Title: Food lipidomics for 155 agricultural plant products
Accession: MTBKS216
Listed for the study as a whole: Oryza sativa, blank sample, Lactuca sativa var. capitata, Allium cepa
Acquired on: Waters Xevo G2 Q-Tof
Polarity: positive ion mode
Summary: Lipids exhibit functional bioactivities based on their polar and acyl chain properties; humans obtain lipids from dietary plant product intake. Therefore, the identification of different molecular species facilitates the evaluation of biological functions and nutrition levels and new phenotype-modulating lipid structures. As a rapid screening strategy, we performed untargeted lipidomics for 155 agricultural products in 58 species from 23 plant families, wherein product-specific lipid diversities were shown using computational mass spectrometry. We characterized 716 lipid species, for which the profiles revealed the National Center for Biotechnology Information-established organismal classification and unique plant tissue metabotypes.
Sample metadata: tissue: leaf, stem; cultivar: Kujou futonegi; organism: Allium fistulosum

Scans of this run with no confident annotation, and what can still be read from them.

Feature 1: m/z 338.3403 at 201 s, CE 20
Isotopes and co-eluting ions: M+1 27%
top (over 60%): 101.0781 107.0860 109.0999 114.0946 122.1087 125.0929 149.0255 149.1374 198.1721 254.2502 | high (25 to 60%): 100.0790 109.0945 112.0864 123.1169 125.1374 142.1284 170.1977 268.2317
Best ion formula, uncertain: C22H44NO+. Much of the strong signal is not assigned to this ion.

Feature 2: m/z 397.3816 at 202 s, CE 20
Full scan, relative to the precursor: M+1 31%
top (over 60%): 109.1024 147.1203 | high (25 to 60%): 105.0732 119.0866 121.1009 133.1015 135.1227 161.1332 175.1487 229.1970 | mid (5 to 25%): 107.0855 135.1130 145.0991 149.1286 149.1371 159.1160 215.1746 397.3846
Ion formula C29H49+; adduct and structure open. Possibly formed in the source. Much of the strong signal is not assigned to this ion.

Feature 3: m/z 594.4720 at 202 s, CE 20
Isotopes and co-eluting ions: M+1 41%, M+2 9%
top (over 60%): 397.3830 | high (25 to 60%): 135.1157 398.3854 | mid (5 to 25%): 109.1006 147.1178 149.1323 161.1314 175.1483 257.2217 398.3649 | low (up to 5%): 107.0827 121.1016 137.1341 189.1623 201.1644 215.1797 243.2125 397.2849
[M+NH4]+ of C35H60O6; a weak lead is Daucosterol, CCC(CCC(C)C1CCC2C3CC=C4CC(OC5OC(CO)C(O)C(O)C5O)CCC4(C)C3CCC12C)C(C)C or something close to it. Class: Steroids and steroid derivatives.
Ranked candidates for C35H60O6 [M+NH4]+: Daucosterol, CCC(CCC(C)C1CCC2C3CC=C4CC(OC5OC(CO)C(O)C(O)C5O)CCC4(C)C3CCC12C)C(C)C, p=0.55; not listed, p=0.45

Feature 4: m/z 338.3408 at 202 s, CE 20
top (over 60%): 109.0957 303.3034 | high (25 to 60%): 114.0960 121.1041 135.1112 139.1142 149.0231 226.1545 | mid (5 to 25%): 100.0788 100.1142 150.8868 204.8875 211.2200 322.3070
Best ion formula, uncertain: C22H44NO+. Much of the strong signal is not assigned to this ion.

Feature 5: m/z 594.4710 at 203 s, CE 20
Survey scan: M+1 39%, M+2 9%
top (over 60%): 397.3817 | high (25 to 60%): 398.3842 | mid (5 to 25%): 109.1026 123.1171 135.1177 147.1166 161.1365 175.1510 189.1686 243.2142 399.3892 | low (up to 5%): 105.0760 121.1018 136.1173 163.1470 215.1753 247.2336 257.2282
C35H64NO6+; most likely C35H60O6 as [M+NH4]+. No structure assigned. Class: Steroids and steroid derivatives. A better scan would help confirm this.
Ranked candidates for C35H60O6 [M+NH4]+: Daucosterol, CCC(CCC(C)C1CCC2C3CC=C4CC(OC5OC(CO)C(O)C(O)C5O)CCC4(C)C3CCC12C)C(C)C, p=0.32; CCC(CCC(C)C1CCC2C3CC=C4CC(OC5OC(O)C(O)C(O)C5CO)CCC4(C)C3CCC12C)C(C)C, p=0.05; CCC(CCC(C)C1CCC2C3CC=C4CC(OC5C(O)C(O)OC(CO)C5O)CCC4(C)C3CCC12C)C(C)C, p=0.03; not listed, p=0.60

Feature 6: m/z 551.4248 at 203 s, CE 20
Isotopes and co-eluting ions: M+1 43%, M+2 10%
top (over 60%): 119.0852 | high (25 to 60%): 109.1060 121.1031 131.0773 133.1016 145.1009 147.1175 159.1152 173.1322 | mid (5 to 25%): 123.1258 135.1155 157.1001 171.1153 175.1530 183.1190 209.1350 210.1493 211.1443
Best ion formula, uncertain: C40H55O+. Much of the strong signal is not assigned to this ion.

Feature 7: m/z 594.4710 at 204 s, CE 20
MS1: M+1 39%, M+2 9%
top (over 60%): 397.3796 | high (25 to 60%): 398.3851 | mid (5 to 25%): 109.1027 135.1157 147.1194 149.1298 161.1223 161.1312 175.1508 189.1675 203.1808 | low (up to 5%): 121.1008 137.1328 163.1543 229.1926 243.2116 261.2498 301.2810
Ion formula C35H64NO6+; adduct and structure open. A better scan would help confirm this.

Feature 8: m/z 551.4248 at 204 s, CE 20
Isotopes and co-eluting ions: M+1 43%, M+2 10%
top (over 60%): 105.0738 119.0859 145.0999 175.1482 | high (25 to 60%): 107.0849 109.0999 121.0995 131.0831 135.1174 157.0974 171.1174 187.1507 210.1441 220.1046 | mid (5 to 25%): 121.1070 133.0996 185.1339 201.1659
Ion formula C40H55O+; adduct and structure open. A better scan would help confirm this. Much of the strong signal is not assigned to this ion.

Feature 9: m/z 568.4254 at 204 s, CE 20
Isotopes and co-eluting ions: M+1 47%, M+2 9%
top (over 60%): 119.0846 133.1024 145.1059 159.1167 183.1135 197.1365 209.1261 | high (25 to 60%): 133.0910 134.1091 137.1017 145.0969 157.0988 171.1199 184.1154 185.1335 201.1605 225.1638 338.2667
Fragments with one fitting formula: 159.1167 C12H15+, 145.0969 C6H13N2O2+. No formula scored well. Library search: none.

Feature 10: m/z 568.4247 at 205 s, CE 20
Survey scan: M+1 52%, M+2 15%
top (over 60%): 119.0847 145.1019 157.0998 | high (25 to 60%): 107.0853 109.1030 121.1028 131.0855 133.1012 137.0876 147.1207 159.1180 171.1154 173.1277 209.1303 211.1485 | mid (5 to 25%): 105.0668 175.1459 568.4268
Best ion formula, uncertain: C40H55O2+. The selected precursor is its M+1 isotope peak.

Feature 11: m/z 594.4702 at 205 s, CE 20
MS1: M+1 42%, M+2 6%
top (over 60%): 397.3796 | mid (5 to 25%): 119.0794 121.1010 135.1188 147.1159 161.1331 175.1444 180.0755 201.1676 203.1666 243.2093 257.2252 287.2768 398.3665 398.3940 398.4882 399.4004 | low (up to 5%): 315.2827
Ion formula C35H64NO6+; adduct and structure open. A better scan would help confirm this.

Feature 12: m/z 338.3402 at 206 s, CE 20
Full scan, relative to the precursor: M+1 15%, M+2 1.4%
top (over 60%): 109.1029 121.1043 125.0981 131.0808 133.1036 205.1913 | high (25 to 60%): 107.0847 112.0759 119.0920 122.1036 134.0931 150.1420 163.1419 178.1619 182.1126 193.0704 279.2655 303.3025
Best ion formula, uncertain: C22H44NO+. Much of the strong signal is not assigned to this ion.

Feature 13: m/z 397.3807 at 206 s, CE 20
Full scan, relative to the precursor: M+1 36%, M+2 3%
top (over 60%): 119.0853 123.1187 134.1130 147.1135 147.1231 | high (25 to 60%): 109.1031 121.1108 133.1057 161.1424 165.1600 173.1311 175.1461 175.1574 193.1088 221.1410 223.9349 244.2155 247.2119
Best ion formula, uncertain: C29H49+. Possibly formed in the source. Much of the strong signal is not assigned to this ion.

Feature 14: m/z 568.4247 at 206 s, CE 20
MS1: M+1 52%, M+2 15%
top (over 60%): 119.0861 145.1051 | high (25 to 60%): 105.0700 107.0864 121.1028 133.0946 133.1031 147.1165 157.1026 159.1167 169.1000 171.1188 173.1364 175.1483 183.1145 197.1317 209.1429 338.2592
Best ion formula, uncertain: C40H55O2+. The selected precursor is its M+1 isotope peak.

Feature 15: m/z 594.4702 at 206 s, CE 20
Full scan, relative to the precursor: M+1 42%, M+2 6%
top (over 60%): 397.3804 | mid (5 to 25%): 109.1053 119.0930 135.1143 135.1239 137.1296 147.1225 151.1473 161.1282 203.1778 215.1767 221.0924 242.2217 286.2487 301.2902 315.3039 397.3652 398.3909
Likely Daucosterol, CCC(CCC(C)C1CCC2C3CC=C4CC(OC5OC(CO)C(O)C(O)C5O)CCC4(C)C3CCC12C)C(C)C or a close isomer (C35H60O6, [M+NH4]+). Class: Steroids and steroid derivatives.
Ranked candidates for C35H60O6 [M+NH4]+: Daucosterol, CCC(CCC(C)C1CCC2C3CC=C4CC(OC5OC(CO)C(O)C(O)C5O)CCC4(C)C3CCC12C)C(C)C, p=0.26; CCC(CCC(C)C1CCC2C3CC=C4C(OC5OC(CO)C(O)C(O)C5O)CCCC4(C)C3CCC12C)C(C)C, p=0.08; CCC(CCC(C)C1CCC2C3CC=C4CC(OC5OC(O)C(O)C(O)C5CO)CCC4(C)C3CCC12C)C(C)C, p=0.03; not listed, p=0.63

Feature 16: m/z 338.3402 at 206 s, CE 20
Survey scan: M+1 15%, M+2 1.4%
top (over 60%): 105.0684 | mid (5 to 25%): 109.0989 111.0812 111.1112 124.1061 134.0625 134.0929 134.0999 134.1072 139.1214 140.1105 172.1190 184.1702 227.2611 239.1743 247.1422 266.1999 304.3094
Best ion formula, uncertain: C22H44NO+.

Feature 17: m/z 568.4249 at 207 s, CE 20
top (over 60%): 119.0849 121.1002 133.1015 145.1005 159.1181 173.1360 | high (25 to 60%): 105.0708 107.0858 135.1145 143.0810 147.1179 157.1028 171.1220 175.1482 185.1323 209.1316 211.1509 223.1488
Best ion formula, uncertain: C40H55O2+. The selected precursor is its M+1 isotope peak.

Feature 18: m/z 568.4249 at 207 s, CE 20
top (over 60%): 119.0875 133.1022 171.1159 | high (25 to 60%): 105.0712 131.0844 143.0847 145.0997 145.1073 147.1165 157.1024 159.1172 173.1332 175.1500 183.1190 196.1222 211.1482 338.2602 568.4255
Best ion formula, uncertain: C40H55O2+. The selected precursor is its M+1 isotope peak.

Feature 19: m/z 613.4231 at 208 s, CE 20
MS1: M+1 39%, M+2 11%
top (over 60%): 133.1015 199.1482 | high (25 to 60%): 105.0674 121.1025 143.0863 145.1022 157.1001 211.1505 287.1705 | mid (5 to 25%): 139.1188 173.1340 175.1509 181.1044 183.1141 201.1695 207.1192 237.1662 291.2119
Best ion formula, uncertain: C41H57O4+. Much of the strong signal is not assigned to this ion.

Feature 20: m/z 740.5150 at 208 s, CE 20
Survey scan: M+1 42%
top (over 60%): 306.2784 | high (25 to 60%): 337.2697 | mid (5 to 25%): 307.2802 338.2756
Likely LNAPE 18:2/N-18:2, CCCCCC=CCC=CCCCCCCCC(=O)NCCOP(=O)(O)OCC(O)COC(=O)CCCCCCCC=CCC=CCCCCC or a close isomer (C41H74NO8P, [M+H]+). Class: Glycerophospholipids.
Ranked candidates for C41H74NO8P [M+H]+: LNAPE 18:2/N-18:2, CCCCCC=CCC=CCCCCCCCC(=O)NCCOP(=O)(O)OCC(O)COC(=O)CCCCCCCC=CCC=CCCCCC, p=0.74; not listed, p=0.26

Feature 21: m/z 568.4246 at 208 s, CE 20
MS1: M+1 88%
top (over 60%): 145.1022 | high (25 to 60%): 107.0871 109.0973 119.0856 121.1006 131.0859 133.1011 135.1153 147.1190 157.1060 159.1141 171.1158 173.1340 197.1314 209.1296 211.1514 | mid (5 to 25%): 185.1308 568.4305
Best ion formula, uncertain: C40H55O2+. The selected precursor is its M+1 isotope peak.

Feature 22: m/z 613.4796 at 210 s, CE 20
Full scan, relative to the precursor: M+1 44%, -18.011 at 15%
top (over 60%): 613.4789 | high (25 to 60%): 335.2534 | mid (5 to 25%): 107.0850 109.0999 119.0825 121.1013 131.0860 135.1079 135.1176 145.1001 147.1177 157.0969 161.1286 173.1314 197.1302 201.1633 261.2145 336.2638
Best ion formula, uncertain: C39H65O5+.

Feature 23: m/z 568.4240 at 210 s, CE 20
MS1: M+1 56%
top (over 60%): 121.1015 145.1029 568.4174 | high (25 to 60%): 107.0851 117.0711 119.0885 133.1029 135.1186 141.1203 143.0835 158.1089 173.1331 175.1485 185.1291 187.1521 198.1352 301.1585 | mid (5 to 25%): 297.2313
Fragments with one fitting formula: 173.1331 C13H17+, 117.0711 C9H9+, 107.0851 C8H11+. No formula scored well. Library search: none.

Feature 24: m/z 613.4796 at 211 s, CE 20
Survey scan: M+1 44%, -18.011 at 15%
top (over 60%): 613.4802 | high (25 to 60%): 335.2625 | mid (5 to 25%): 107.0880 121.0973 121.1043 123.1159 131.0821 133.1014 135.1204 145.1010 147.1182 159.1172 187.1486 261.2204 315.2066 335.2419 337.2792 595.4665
Best ion formula, uncertain: C39H65O5+.

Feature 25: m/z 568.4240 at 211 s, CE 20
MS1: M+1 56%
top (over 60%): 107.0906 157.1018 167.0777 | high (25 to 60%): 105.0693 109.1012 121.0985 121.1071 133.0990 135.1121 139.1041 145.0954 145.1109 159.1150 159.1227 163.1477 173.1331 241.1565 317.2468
Fragments with one fitting formula: 173.1331 C13H17+, 163.1477 C12H19+, 157.1018 C12H13+, 109.1012 C8H13+, 105.0693 C8H9+. No formula scored well. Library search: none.
